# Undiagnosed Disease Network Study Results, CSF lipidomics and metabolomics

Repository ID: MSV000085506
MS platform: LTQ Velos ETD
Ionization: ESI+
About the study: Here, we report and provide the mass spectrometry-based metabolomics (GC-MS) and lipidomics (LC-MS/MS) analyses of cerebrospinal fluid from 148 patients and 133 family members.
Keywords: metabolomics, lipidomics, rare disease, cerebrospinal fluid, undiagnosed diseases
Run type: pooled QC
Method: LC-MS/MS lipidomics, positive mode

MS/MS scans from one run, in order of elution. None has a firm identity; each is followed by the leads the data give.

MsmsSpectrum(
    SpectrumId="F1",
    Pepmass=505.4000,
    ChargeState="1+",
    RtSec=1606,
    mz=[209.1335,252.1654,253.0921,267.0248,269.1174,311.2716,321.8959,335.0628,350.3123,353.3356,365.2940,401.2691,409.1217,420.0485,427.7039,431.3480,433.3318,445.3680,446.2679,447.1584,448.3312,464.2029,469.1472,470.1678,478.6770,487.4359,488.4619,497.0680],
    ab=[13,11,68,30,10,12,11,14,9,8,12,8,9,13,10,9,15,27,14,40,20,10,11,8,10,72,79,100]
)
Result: Tentative composition C30H53N2O4+. A better scan would help confirm this.

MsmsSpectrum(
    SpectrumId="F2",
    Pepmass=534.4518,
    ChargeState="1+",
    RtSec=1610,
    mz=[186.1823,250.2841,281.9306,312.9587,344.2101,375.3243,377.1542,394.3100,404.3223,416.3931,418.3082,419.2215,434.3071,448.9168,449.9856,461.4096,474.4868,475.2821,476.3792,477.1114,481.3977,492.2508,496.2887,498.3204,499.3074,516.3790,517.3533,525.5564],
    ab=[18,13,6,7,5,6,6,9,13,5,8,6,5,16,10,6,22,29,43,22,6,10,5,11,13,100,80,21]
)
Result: Tentative composition C33H60NO4+. A better scan would help confirm this.

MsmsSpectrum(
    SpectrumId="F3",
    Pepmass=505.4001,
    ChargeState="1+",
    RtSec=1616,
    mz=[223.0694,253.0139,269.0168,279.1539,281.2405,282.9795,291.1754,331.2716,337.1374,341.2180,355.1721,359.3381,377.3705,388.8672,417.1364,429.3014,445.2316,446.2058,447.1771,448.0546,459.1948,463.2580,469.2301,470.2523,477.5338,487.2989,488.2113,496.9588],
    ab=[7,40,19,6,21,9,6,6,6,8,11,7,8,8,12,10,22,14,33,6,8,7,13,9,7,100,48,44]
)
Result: Tentative composition C30H53N2O4+. A better scan would help confirm this.

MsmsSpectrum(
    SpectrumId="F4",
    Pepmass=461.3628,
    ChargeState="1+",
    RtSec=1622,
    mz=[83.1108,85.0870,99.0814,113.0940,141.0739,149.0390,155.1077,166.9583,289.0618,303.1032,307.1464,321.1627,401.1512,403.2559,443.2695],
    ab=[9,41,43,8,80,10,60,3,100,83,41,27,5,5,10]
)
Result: Tentative composition C29H49O4+. Another ion of the same compound would help confirm this. Some main peaks are unassigned, so the spectrum may be mixed.

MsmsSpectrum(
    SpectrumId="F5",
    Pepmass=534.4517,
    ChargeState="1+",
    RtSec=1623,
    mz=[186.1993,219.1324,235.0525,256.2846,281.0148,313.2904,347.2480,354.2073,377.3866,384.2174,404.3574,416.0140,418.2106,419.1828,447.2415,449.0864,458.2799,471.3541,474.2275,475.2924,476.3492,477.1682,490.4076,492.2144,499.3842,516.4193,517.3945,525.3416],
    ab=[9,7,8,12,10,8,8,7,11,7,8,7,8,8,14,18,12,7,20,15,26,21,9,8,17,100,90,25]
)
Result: Tentative composition C33H60NO4+.

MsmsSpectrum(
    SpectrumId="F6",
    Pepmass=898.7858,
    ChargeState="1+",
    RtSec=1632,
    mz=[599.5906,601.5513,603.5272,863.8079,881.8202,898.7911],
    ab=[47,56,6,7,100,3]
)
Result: Composition C57H104NO6+; not identified further. A better scan would help confirm this.

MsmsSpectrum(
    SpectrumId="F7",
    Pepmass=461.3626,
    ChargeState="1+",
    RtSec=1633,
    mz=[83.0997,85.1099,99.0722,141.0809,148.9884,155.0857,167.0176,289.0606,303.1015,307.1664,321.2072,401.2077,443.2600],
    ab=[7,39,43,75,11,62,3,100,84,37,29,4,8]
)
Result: Tentative composition C29H49O4+. Another ion of the same compound would help confirm this. Some main peaks are unassigned, so the spectrum may be mixed.

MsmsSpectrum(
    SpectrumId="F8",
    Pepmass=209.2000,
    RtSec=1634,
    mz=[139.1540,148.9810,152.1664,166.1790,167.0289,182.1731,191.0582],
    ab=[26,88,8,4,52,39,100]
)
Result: Likely siloxane background ion. A better scan would help confirm this. Confidence 0.90.

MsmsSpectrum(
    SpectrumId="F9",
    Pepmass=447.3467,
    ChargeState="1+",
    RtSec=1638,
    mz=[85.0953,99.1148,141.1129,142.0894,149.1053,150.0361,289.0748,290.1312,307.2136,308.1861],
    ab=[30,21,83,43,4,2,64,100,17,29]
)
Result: Tentative composition C28H47O4+. A better scan would help confirm this. Some main peaks are unassigned, so the spectrum may be mixed.

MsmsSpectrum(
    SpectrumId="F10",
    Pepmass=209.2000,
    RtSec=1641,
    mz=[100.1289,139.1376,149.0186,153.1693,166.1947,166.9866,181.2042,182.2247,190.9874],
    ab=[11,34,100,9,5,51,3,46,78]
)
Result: Likely siloxane background ion. A better scan would help confirm this. Confidence 0.86.

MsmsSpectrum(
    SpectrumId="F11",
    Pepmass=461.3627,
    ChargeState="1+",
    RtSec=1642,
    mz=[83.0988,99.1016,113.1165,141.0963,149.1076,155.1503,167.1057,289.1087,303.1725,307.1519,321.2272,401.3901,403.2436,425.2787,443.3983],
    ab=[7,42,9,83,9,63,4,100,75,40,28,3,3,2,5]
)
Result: Tentative composition C29H49O4+. Another ion of the same compound would help confirm this. Some main peaks are unassigned, so the spectrum may be mixed.

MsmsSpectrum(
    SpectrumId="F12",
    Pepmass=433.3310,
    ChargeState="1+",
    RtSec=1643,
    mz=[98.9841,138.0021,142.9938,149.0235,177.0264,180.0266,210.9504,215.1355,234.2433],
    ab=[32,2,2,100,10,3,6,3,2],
    ion=["","","","C8H5O3+","","","","",""]
)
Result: Tentative composition C27H45O4+. Confidence 0.58.
Possible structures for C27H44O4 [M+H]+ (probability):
2-O-decyl 1-O-nonyl benzene-1,2-dicarboxylate, CCCCCCCCCCOC(=O)c1ccccc1C(=O)OCCCCCCCCC: 16%
other: 84%

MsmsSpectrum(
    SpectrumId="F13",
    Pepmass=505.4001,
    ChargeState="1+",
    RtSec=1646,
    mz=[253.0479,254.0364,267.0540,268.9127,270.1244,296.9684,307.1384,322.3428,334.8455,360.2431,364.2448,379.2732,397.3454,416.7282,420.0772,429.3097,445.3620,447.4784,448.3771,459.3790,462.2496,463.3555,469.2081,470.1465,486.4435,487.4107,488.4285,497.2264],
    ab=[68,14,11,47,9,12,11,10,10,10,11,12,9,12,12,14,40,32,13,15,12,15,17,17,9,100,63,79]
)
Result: Tentative composition C30H53N2O4+. A better scan would help confirm this. Some main peaks are unassigned, so the spectrum may be mixed.

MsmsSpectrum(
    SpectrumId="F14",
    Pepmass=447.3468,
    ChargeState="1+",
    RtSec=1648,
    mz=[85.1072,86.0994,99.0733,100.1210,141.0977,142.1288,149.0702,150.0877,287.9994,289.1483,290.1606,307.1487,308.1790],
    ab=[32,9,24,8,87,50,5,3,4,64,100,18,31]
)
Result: Tentative composition C28H47O4+. A better scan would help confirm this. Some main peaks are unassigned, so the spectrum may be mixed.

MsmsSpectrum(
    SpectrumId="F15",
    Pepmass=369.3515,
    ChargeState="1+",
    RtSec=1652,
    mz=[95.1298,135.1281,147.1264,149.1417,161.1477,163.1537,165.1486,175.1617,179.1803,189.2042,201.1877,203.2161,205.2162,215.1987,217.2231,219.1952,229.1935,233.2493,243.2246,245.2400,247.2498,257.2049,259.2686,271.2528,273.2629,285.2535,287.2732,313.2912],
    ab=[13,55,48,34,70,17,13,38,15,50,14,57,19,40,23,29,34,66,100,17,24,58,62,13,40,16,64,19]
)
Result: Composition C27H45+; not identified further. A better scan would help confirm this. Some main peaks are unassigned, so the spectrum may be mixed.
